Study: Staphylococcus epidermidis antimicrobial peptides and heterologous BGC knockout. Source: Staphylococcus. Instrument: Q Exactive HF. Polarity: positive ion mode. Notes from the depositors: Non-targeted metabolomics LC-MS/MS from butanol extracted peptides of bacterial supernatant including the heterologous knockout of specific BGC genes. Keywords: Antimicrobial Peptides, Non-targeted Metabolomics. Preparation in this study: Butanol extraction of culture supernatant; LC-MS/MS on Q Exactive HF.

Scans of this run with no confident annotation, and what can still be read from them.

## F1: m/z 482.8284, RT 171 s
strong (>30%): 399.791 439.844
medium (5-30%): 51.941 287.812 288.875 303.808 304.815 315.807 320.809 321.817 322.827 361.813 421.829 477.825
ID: Likely inorganic or metal-containing ion. Estimated probability 0.80.

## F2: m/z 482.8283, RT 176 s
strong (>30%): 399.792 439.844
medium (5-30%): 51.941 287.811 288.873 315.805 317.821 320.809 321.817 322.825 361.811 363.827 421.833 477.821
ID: Likely inorganic or metal-containing ion. Estimated probability 0.80.

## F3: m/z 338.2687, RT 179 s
strong (>30%): 62.061 [C2H8NO+] 320.258 [C20H34NO2+ (loss of H2O)] 338.270 [C20H36NO3+ precursor]
medium (5-30%): 81.070 [C6H9+] 83.086 [C6H11+] 85.102 [C6H13+] 86.097 [C5H12N+] 91.055 [C7H7+] 97.065 [C6H9O+] 111.055 111.081 [C7H11O+] 179.117 208.169 218.235
ID: Likely the lipid NAE 18:3;O (C20H35NO3, [M+H]+). Estimated probability 0.79.

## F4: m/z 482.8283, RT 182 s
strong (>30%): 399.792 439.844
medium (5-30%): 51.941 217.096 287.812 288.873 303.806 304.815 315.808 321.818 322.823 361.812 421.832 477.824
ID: Likely inorganic or metal-containing ion. Estimated probability 0.80.

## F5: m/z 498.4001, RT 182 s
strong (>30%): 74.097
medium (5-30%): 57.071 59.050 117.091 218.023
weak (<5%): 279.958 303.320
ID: Small ions: 117.091 C6H13O2+, 74.097 C4H12N+. Formula: undetermined. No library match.

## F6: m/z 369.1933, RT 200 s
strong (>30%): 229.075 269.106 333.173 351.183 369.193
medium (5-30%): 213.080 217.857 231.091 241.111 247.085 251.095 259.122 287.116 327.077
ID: Precursor loses H2O to 351.183, 2 H2O to 333.173. Tentative formulas, best first: C18H30N2O4P+ (69% of fragment height); C19H30ClN2O3+ (69% of fragment height). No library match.

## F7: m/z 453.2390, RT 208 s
strong (>30%): 453.239 [C21H38N2NaO5S+ precursor]
medium (5-30%): 139.084 [C5H12N2NaO+] 323.177 [C15H28N2NaO2S+] 435.231 [C21H36N2NaO4S+ (loss of H2O)]
weak (<5%): 143.927 301.120 [C11H22N2NaO4S+]
ID: Tentative composition C21H38N2NaO5S+. A better scan would help confirm this. Estimated probability 0.75.

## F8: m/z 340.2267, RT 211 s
strong (>30%): 226.159 [C16H20N+] 340.227 [C22H30NO2+ precursor]
medium (5-30%): 199.087 227.081
weak (<5%): 69.070 [C5H9+] 107.049 [C7H7O+] 153.103 192.175 [C13H22N+] 196.112 [C14H14N+] 206.191 [C14H24N+] 294.158 297.048 303.331
ID: Tentative composition C22H30NO2+. Estimated probability 0.62.
Structure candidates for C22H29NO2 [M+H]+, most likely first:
  CC(C)(C)c1ccc(CCCNC(Cc2ccccc2)C(=O)O)cc1: 19%
  something else: 81%

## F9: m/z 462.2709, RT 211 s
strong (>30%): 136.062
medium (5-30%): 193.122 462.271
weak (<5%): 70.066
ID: Small ions: 136.062 C5H6N5+. Commonly read as 136.062 (protonated adenine), though other structures fit. Tentative formulas, best first: C23H36N5O5+ (71% of fragment height). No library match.

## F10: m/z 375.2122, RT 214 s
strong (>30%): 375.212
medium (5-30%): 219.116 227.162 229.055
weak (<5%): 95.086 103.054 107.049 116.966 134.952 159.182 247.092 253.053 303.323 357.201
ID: Small ions: 107.049 C7H7O+, 103.054 C8H7+, 95.086 C7H11+. Formula: undetermined. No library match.

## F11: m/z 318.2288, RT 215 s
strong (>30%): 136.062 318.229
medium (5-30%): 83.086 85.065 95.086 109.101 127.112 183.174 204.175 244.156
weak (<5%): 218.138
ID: Tentative formulas, best first: C17H28N5O+ (80% of fragment height). The first would be C17H27N5O as [M+H]+. If C17H28N5O+: peaks explained: 244.156 C13H18N5+, 204.175 C14H22N+, 183.174 C12H23O+, 136.062 C5H6N5+, 127.112 C8H15O+, 109.101 C8H13+, 95.086 C7H11+, 85.065 C5H9O+, 83.086 C6H11+. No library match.

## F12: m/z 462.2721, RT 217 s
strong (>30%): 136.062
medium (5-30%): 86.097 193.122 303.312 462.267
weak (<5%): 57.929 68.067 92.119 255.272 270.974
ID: Small ions: 136.062 C5H6N5+, 86.097 C5H12N+. Commonly read as 136.062 (protonated adenine), though other structures fit. Formula: undetermined. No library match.

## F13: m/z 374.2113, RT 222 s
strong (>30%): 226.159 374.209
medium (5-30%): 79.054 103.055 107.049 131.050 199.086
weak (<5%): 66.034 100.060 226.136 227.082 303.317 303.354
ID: Small ions: 107.049 C7H7O+, 103.055 C8H7+, 79.054 C6H7+. Formula: undetermined. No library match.

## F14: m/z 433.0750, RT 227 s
strong (>30%): 178.032 [C9H8NOS+] 179.040 433.075 [C18H23Cl2N2O4S+ precursor]
medium (5-30%): 57.070 [C4H9+] 160.943 162.037 186.036 [C5H13ClNO2S+] 217.924 [C7H2Cl2NOS+] 234.014 [C12H9ClNS+] 269.135 300.997 [C12H11Cl2N2OS+] 312.997 [C13H11Cl2N2OS+] 327.239 331.006
ID: Tentative composition C18H23Cl2N2O4S+. Estimated probability 0.58.

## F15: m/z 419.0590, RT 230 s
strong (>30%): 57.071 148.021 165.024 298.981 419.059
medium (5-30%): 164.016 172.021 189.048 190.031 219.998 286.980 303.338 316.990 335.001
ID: Small ions: 57.071 C4H9+. Formula: undetermined. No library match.

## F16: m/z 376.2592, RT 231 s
strong (>30%): 376.260 [C21H34N3O3+ precursor]
medium (5-30%): 57.071 [C4H9+ (*C(C)(C)C)] 209.128 [C11H17N2O2+] 275.175 292.202 [C16H26N3O2+ (*Nc1cc(NC(=O)C(C)(C)C)cc(NC(=O)C(C)(C)C)c1)] 293.186 [C16H25N2O3+ (loss of C5H9N)] 302.186 [C17H24N3O2+ (loss of C4H10O)]
weak (<5%): 125.071 [C6H9N2O+] 126.054 [C6H8NO2+] 136.062 218.129 [C12H16N3O+] 219.113 [C12H15N2O2+] 228.172 [C11H22N3O2+] 358.250 [C21H32N3O2+ (loss of H2O)]
ID: [M+H]+ of C21H33N3O3, probably CC(C)(C)C(=O)Nc1cc(NC(=O)C(C)(C)C)cc(NC(=O)C(C)(C)C)c1. Class: Benzene and substituted derivatives. Estimated probability 0.74.
Structure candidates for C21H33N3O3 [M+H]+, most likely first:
  CC(C)(C)C(=O)Nc1cc(NC(=O)C(C)(C)C)cc(NC(=O)C(C)(C)C)c1: 74%
  something else: 26%

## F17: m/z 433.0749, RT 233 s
strong (>30%): 178.032 [C9H8NOS+] 179.040 [C8H13Cl2+] 433.075 [C18H23Cl2N2O4S+ precursor]
medium (5-30%): 57.071 [C4H9+] 162.038 [C9H8NS+] 186.037 [C11H8NS+] 204.048 [C11H10NOS+] 218.009 300.996 [C12H11Cl2N2OS+] 312.996 331.008 [C13H13Cl2N2O2S+] 333.127 [C17H21N2O3S+ (loss of CH2Cl2O)]
weak (<5%): 231.059 234.014 [C12H9ClNS+]
ID: Tentative composition C18H23Cl2N2O4S+. Estimated probability 0.58.

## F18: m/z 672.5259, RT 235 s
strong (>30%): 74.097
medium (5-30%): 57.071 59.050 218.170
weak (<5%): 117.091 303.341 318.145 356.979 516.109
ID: Small ions: 74.097 C4H12N+, 59.050 C3H7O+. Formula: undetermined. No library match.

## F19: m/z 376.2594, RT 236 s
strong (>30%): 376.259 [C21H34N3O3+ precursor]
medium (5-30%): 57.071 [C4H9+ (*C(C)(C)C)] 209.129 [C11H17N2O2+] 275.175 292.202 [C16H26N3O2+ (*Nc1cc(NC(=O)C(C)(C)C)cc(NC(=O)C(C)(C)C)c1)] 293.186 [C16H25N2O3+ (loss of C5H9N)] 302.186 [C17H24N3O2+ (loss of C4H10O)]
weak (<5%): 125.071 [C6H9N2O+] 126.055 [C6H8NO2+] 208.144 210.112 218.129 [C12H16N3O+] 219.113 [C12H15N2O2+] 358.249 [C21H32N3O2+ (loss of H2O)]
ID: [M+H]+ of C21H33N3O3, probably CC(C)(C)C(=O)Nc1cc(NC(=O)C(C)(C)C)cc(NC(=O)C(C)(C)C)c1. Class: Benzene and substituted derivatives. Estimated probability 0.75.
Structure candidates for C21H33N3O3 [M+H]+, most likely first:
  CC(C)(C)C(=O)Nc1cc(NC(=O)C(C)(C)C)cc(NC(=O)C(C)(C)C)c1: 75%
  something else: 25%

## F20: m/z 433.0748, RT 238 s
strong (>30%): 178.032 [C9H8NOS+] 179.040 312.996 433.075 [C18H23Cl2N2O4S+ precursor]
medium (5-30%): 57.071 [C4H9+] 162.037 [C9H8NS+] 186.037 [C11H8NS+] 204.048 [C11H10NOS+] 220.079 221.087 [C9H18ClN2S+] 234.014 [C12H9ClNS+] 277.020 300.995 331.006
ID: Tentative composition C18H23Cl2N2O4S+. Estimated probability 0.58.

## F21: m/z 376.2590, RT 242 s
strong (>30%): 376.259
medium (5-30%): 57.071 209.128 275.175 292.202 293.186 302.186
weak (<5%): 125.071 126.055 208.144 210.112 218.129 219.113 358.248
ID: [M+H]+ of C21H33N3O3, probably CC(C)(C)C(=O)Nc1cc(NC(=O)C(C)(C)C)cc(NC(=O)C(C)(C)C)c1.

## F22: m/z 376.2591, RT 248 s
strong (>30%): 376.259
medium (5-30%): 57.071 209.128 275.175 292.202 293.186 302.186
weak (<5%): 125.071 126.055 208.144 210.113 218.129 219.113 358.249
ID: [M+H]+ of C21H33N3O3, probably CC(C)(C)C(=O)Nc1cc(NC(=O)C(C)(C)C)cc(NC(=O)C(C)(C)C)c1.

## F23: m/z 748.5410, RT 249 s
strong (>30%): 59.050 [C3H7O+] 89.060 [C4H9O2+] 133.086 [C6H13O3+]
medium (5-30%): 87.045 [C4H7O2+] 117.091 [C6H13O2+] 191.128 [C9H19O4+] 303.325
weak (<5%): 57.034 [C3H5O+] 175.132 311.033 357.742 532.807
ID: Likely formula C36H74O14 ([M+NH4]+, ion C36H78NO14+). Estimated probability 0.79.
Structure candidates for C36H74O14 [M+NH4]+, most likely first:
  CC(CO)OCC(C)OCC(C)OCC(C)OCC(C)OCC(C)OCC(C)OCC(C)OCC(C)OCC(C)OCCOCCOCCO (in silico): 14%
  OCCCOCCCOCCCOCCCOCC(COCCCOCCCOCCCOCCCO)OCCCOCCCOCCCO: 3%
  something else: 83%

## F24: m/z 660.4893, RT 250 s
strong (>30%): 59.050 [C3H7O+] 103.076 [C5H11O2+]
medium (5-30%): 117.091 [C6H13O2+] 161.117 [C8H17O3+] 219.106 [C16H13N+•]
weak (<5%): 93.945 101.060 [C5H9O2+]
ID: Likely formula C32H66O12 ([M+NH4]+, ion C32H70NO12+). Class: Organooxygen compounds. Estimated probability 0.85.

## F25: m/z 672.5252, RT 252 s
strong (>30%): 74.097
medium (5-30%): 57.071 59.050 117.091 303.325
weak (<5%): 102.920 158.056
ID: Small ions: 117.091 C6H13O2+, 74.097 C4H12N+, 59.050 C3H7O+. Formula: undetermined. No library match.

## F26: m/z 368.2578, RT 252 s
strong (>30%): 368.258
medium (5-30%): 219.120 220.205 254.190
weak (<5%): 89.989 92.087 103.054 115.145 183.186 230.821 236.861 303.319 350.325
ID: Tentative composition C24H34NO2+. A better scan would help confirm this.

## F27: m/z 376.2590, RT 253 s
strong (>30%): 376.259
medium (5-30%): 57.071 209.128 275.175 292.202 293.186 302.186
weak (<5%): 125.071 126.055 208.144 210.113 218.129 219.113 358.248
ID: [M+H]+ of C21H33N3O3, probably CC(C)(C)C(=O)Nc1cc(NC(=O)C(C)(C)C)cc(NC(=O)C(C)(C)C)c1.

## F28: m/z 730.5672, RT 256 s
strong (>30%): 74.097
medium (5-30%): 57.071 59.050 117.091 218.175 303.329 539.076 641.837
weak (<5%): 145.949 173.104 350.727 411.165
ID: Small ions: 117.091 C6H13O2+, 74.097 C4H12N+, 59.050 C3H7O+. Formula: undetermined. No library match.

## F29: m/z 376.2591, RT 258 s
strong (>30%): 376.259 [C21H34N3O3+ precursor]
medium (5-30%): 57.071 [C4H9+ (*C(C)(C)C)] 209.128 [C11H17N2O2+] 275.175 [C16H23N2O2+ (*c1cc(NC(=O)C(C)(C)C)cc(NC(=O)C(C)(C)C)c1)] 292.202 [C16H26N3O2+ (*Nc1cc(NC(=O)C(C)(C)C)cc(NC(=O)C(C)(C)C)c1)] 293.186 [C16H25N2O3+ (loss of C5H9N)] 302.186
weak (<5%): 125.071 [C6H9N2O+] 126.055 [C6H8NO2+] 208.144 [C11H18N3O+] 210.112 [C11H16NO3+] 218.129 [C12H16N3O+] 219.113 [C12H15N2O2+] 358.249 [C21H32N3O2+ (loss of H2O)]
ID: [M+H]+ of C21H33N3O3, probably CC(C)(C)C(=O)Nc1cc(NC(=O)C(C)(C)C)cc(NC(=O)C(C)(C)C)c1. Class: Benzene and substituted derivatives. Estimated probability 0.75.
Structure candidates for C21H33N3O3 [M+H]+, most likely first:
  CC(C)(C)C(=O)Nc1cc(NC(=O)C(C)(C)C)cc(NC(=O)C(C)(C)C)c1: 75%
  something else: 25%
